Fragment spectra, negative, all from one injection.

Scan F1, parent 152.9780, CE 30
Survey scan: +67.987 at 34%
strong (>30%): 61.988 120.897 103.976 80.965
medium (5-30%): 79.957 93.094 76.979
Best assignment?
Likely inorganic or metal-containing ion. (p = 0.65). It comes off at 18.0 min.

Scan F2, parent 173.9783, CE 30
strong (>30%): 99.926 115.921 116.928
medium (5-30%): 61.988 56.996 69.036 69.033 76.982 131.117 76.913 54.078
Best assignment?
Likely inorganic or metal-containing ion. (p = 0.65) The spectrum may be mixed. It comes off at 18.0 min.

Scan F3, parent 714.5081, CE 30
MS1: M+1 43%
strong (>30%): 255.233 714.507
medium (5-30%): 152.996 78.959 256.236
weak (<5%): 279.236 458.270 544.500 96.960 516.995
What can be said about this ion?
C39H73NO8P-; most likely C39H74NO8P as [M-H]-. No structure assigned. Likely class: Glycerophospholipids. (p = 0.99). It comes off at 18.1 min.
Assigned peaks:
714.507 = C39H73NO8P- (precursor)
255.233 = C16H31O2-
152.996 = C3H6O5P-
78.959 = O3P-
Candidates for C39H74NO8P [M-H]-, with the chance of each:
LNAPE 16:0/N-18:2, CCCCCC=CCC=CCCCCCCCC(=O)NCCOP(=O)(O)OCC(O)COC(=O)CCCCCCCCCCCCCCC: 0.17
CCCC=CCC=CCCCCCCCC(=O)NCCOP(=O)(O)OCC(O)COC(=O)CCCCCCCCCCCCCCCCC: 0.04
CCCCC=CCC=CCCCCCCCC(=O)NCCOP(=O)(O)OCC(O)COC(=O)CCCCCCCCCCCCCCCC: 0.04
CCCCCCC=CCC=CCCCCCCCC(=O)NCCOP(=O)(O)OCC(O)COC(=O)CCCCCCCCCCCCCC: 0.04
none of these: 0.71

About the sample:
Mass spectrometer: Thermo Scientific Q Exactive Plus
